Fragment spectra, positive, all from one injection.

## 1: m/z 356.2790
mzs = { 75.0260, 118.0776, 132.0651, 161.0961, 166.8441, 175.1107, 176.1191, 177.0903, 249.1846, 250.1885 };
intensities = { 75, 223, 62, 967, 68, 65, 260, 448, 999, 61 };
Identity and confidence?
Best ion formula, uncertain: C20H38NO4+. Eluted at 716 s.
Assigned peaks: 177.0903: C11H13O2+; 176.1191: C12H16O+•; 175.1107: C12H15O+; 161.0961: C11H13O+; 118.0776: C9H10+•

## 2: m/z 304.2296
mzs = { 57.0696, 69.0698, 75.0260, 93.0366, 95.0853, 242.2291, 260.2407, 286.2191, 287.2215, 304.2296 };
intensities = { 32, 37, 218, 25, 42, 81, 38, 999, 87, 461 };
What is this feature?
Candidate ion formulas, none certain: C16H34NO2S+ (81% of fragment height). Top candidate: [M+H]+ of C16H33NO2S. Assuming C16H34NO2S+: fragment formulas: 286.2191 C16H32NOS+, 95.0853 C7H11+, 75.0260 C3H7S+. Losses from the precursor: H2O to 286.2191. Eluted at 690 s.

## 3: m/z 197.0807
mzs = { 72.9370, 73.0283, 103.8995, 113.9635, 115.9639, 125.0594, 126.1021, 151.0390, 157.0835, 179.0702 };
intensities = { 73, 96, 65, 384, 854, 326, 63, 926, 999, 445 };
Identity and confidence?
C10H13O4+; most likely C10H12O4 as [M+H]+. No structure assigned. Some main peaks are unassigned, so the spectrum may be mixed. Eluted at 707 s.

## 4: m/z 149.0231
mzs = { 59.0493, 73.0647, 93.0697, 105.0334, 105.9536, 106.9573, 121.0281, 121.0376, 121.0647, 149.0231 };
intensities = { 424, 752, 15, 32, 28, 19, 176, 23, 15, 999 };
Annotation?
Composition C8H5O3+; not identified further. This scan alone may not settle the call. Eluted at 690 s.

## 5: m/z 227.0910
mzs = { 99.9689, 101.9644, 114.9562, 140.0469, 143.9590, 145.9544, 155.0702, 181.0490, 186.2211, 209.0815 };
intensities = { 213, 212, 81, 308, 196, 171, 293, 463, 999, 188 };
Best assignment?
C11H15O5+; most likely C11H14O5 as [M+H]+. No structure assigned. Eluted at 699 s.

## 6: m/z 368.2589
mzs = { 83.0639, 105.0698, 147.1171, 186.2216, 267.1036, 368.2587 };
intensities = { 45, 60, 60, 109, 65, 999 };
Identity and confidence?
Best ion formula, uncertain: C24H34NO2+. Eluted at 716 s.
Ranked candidates for C24H33NO2 [M+H]+: 4-[(4-decylphenyl)methylamino]benzoic acid, CCCCCCCCCCc1ccc(CNc2ccc(C(=O)O)cc2)cc1, p=0.08; COc1ccc(C2(CCNC(C)c3ccccc3)CCOC(C)(C)C2)cc1, p=0.05; CC(ON(C(c1ccccc1)C(C)(C)C)C(C)(C)CC=O)c1ccccc1, p=0.03; none of these, p=0.84
Assigned peaks: 368.2587: C24H34NO2+ (precursor); 186.2216: C12H28N+; 147.1171: C11H15+; 105.0698: C8H9+

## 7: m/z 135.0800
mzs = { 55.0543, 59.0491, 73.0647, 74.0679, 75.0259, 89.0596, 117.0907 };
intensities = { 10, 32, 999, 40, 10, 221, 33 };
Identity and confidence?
Composition C9H11O+; not identified further. Eluted at 717 s.

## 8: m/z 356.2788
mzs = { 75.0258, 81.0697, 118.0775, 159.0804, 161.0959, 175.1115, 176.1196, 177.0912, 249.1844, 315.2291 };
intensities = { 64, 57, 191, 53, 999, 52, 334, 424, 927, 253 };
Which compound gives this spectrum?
[M+NH4]+ of C20H34O4; best candidate, uncertain: 1,4-bis(2-tert-butylperoxypropan-2-yl)benzene, CC(C)(C)OOC(C)(C)c1ccc(C(C)(C)OOC(C)(C)C)cc1. Eluted at 692 s.
Ranked candidates for C20H34O4 [M+NH4]+: 1,4-bis(2-tert-butylperoxypropan-2-yl)benzene, CC(C)(C)OOC(C)(C)c1ccc(C(C)(C)OOC(C)(C)C)cc1, p=0.55; none of these, p=0.45
Assigned peaks: 177.0912: C11H13O2+; 176.1196: C12H16O+•; 175.1115: C12H15O+; 161.0959: C11H13O+; 159.0804: C11H11O+; 118.0775: C9H10+•; 81.0697: C6H9+

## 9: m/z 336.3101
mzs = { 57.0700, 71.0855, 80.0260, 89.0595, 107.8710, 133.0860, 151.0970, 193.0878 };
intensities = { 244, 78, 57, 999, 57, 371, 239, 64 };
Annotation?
Likely Triethylene Glycol Monododecyl Ether, CCCCCCCCCCCCOCCOCCOCCO or a close isomer (C18H38O4, [M+NH4]+). Class: Organooxygen compounds. Eluted at 690 s.
Ranked candidates for C18H38O4 [M+NH4]+: Triethylene Glycol Monododecyl Ether, CCCCCCCCCCCCOCCOCCOCCO, p=0.76; 2-[2-[2-(10-methylundecoxy)ethoxy]ethoxy]ethanol, CC(C)CCCCCCCCCOCCOCCOCCO, p=0.03; none of these, p=0.21
Assigned peaks: 151.0970: C6H15O4+; 71.0855: C5H11+; 57.0700: C4H9+

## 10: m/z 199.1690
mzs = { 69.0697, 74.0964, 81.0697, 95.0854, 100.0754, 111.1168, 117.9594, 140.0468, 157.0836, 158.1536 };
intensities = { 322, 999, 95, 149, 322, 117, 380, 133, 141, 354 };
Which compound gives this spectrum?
C12H23O2+; most likely C12H22O2 as [M+H]+. No structure assigned. Some main peaks are unassigned, so the spectrum may be mixed. Eluted at 711 s.

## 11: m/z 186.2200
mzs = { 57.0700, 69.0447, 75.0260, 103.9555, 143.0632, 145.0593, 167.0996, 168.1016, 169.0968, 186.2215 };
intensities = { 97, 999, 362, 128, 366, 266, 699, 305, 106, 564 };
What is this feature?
Fragments with one fitting formula: 57.0700 C4H9+. Eluted at 718 s.

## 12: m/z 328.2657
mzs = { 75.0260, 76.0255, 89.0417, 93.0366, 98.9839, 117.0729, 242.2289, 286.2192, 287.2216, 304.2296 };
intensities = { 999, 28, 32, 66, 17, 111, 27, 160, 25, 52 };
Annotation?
Candidate ion formulas, none certain: C19H38NOS+ (73% of fragment height). Losses from the precursor: C3H6 to 286.2192. Eluted at 696 s.

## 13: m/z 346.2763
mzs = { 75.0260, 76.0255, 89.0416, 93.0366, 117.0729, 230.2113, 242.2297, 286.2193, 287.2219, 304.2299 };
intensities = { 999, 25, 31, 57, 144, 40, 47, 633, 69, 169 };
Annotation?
Candidate ion formulas, none certain: C19H40NO2S+ (80% of fragment height). Losses from the precursor: C3H6 to 304.2299. Eluted at 713 s.

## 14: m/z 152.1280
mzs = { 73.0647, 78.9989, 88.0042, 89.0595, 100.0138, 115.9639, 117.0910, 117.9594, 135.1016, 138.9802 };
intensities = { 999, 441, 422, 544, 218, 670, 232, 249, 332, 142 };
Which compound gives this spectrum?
[M+NH4]+ of C6H14O3; best candidate, uncertain: 2-(2-Ethoxyethoxy)ethanol, CCOCCOCCO. Some main peaks are unassigned, so the spectrum may be mixed. Eluted at 713 s.

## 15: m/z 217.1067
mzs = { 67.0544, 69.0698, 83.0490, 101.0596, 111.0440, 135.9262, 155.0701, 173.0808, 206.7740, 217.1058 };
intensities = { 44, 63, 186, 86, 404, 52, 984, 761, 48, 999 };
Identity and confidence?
[M+H]+ of C10H16O5; best candidate, uncertain: Lactone G (AA-DEG), O=C1CCCCC(=O)OCCOCCO1. Eluted at 697 s.
Ranked candidates for C10H16O5 [M+H]+: Lactone G (AA-DEG), O=C1CCCCC(=O)OCCOCCO1, p=0.60; none of these, p=0.40
Assigned peaks: 217.1058: C10H17O5+ (precursor); 173.0808: C8H13O4+; 155.0701: C8H11O3+; 111.0440: C6H7O2+; 101.0596: C5H9O2+; 83.0490: C5H7O+; 69.0698: C5H9+; 67.0544: C5H7+

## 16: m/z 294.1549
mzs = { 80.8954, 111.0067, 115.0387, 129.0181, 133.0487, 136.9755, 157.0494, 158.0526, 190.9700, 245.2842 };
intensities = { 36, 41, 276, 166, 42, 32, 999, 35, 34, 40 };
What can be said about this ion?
[M+NH4]+ of C12H20O7, probably Triethyl citrate, CCOC(=O)CC(O)(CC(=O)OCC)C(=O)OCC. Class: Carboxylic acids and derivatives. Eluted at 713 s.
Ranked candidates for C12H20O7 [M+NH4]+: Triethyl citrate, CCOC(=O)CC(O)(CC(=O)OCC)C(=O)OCC, p=0.86; none of these, p=0.14
Assigned peaks: 157.0494: C7H9O4+; 133.0487: C5H9O4+; 129.0181: C5H5O4+; 115.0387: C5H7O3+; 111.0067: C5H3O3+

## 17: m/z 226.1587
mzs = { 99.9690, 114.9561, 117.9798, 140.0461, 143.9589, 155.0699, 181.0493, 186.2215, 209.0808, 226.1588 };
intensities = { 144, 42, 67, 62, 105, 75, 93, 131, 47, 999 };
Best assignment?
Unassigned. Eluted at 691 s.

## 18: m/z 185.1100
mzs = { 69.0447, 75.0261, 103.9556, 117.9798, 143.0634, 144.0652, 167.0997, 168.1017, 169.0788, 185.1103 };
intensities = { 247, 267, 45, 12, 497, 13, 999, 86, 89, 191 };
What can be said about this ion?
Losses from the precursor: H2O to 167.0997, C3H6 to 143.0634. Fragments with one fitting formula: 69.0447 C3H5N2+. Eluted at 717 s.

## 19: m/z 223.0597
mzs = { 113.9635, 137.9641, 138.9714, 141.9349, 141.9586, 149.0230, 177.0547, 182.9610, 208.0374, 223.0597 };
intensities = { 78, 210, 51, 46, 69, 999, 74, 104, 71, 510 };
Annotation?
C11H11O5+; most likely C11H10O5 as [M+H]+. No structure assigned. This scan alone may not settle the call. Eluted at 695 s.
Assigned peaks: 223.0597: C11H11O5+ (precursor); 177.0547: C10H9O3+; 149.0230: C8H5O3+

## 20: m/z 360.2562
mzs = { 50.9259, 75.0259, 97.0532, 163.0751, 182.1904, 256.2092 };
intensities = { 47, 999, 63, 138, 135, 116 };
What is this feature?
Best ion formula, uncertain: C19H38NO3S+. This scan alone may not settle the call. Eluted at 707 s.
Assigned peaks: 256.2092: C15H30NS+; 182.1904: C12H24N+; 163.0751: C10H11O2+; 75.0259: C3H7S+

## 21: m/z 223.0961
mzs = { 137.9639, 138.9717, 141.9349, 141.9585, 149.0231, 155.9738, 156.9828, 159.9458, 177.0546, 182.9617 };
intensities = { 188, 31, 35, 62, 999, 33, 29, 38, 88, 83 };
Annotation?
[M+H]+ of C12H14O4; best candidate, uncertain: Diethyl phthalate, CCOC(=O)c1ccccc1C(=O)OCC. Class: Benzene and substituted derivatives. Eluted at 706 s.
Ranked candidates for C12H14O4 [M+H]+: Diethyl phthalate, CCOC(=O)c1ccccc1C(=O)OCC, p=0.57; none of these, p=0.43
Assigned peaks: 177.0546: C10H9O3+; 149.0231: C8H5O3+

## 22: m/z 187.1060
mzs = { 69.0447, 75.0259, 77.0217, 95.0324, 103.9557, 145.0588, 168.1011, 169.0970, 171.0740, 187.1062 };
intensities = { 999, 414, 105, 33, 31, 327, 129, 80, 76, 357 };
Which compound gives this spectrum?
Losses from the precursor: C3H6 to 145.0588. Fragments with one fitting formula: 69.0447 C3H5N2+. Eluted at 697 s.

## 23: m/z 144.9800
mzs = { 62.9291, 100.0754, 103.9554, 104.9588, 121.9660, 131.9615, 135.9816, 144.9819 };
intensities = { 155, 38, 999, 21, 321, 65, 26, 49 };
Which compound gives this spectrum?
Likely inorganic or metal-containing ion. Eluted at 697 s.

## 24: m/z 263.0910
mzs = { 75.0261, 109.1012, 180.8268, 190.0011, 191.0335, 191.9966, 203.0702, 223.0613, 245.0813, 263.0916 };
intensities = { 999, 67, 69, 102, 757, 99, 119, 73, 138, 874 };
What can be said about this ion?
C14H15O5+; most likely C14H14O5 as [M+H]+. No structure assigned. Eluted at 693 s.

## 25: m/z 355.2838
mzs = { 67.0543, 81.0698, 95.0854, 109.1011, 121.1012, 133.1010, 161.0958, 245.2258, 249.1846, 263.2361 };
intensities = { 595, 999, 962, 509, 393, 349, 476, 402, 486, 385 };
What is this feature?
C21H39O4+; most likely C21H38O4 as [M+H]+. No structure assigned. Eluted at 705 s.
Assigned peaks: 263.2361: C18H31O+; 245.2258: C18H29+; 161.0958: C11H13O+; 133.1010: C10H13+; 121.1012: C9H13+; 109.1011: C8H13+; 95.0854: C7H11+; 81.0698: C6H9+; 67.0543: C5H7+

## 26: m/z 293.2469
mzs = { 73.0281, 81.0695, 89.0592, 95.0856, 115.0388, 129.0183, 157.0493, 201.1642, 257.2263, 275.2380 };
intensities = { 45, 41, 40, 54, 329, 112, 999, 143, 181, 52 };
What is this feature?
Composition C19H33O2+; not identified further. This scan alone may not settle the call. Some main peaks are unassigned, so the spectrum may be mixed. Eluted at 691 s.

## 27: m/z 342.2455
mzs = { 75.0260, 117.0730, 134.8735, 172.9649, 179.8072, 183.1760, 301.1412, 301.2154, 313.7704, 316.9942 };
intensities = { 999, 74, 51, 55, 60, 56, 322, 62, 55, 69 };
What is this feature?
Best ion formula, uncertain: C19H36NO2S+. This scan alone may not settle the call. Eluted at 693 s.
Assigned peaks: 117.0730: C6H13S+; 75.0260: C3H7S+

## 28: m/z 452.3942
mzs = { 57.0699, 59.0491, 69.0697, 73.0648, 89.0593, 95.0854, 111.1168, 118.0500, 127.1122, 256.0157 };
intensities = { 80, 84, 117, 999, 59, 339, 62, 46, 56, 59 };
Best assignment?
C24H54NO6+; most likely C24H50O6 as [M+NH4]+. No structure assigned. This scan alone may not settle the call. Eluted at 711 s.
Ranked candidates for C24H50O6 [M+NH4]+: CCCCCCCCCCCCCCOCCOCCOCCOCCOCCO, p=0.46; none of these, p=0.54
Assigned peaks: 127.1122: C8H15O+; 111.1168: C8H15+; 95.0854: C7H11+; 73.0648: C4H9O+; 69.0697: C5H9+; 59.0491: C3H7O+; 57.0699: C4H9+

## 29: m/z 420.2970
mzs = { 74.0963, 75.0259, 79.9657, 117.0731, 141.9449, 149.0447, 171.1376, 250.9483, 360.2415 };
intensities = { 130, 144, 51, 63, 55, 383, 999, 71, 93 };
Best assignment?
Candidate ion formulas, none certain: C22H46NO2S2+ (72% of fragment height). Top candidate: [M+H]+ of C22H45NO2S2. Assuming C22H46NO2S2+: fragments: 171.1376 C10H19O2+, 149.0447 C6H13S2+, 117.0731 C6H13S+, 75.0259 C3H7S+, 74.0963 C4H12N+. Eluted at 713 s.

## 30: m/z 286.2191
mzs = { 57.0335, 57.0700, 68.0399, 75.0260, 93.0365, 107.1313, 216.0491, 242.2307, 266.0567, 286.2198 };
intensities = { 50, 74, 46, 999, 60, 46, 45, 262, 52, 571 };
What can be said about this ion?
Candidate ion formulas, none certain: C16H32NOS+ (56% of fragment height). Top candidate: [M+H]+ of C16H31NOS. Assuming C16H32NOS+: fragments: 93.0365 C3H9OS+, 75.0260 C3H7S+, 57.0700 C4H9+, 57.0335 C3H5O+. Eluted at 717 s.

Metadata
Organisms in the study include: Bacteria, Fungi
MS platform: Q Exactive Plus
Study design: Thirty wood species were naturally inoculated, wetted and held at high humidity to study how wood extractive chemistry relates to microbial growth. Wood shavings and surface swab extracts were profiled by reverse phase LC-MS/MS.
Extract: 50% methanol soak
Method: reverse phase LC-MS/MS, Q Exactive Plus
Material: wood shavings extract
Project: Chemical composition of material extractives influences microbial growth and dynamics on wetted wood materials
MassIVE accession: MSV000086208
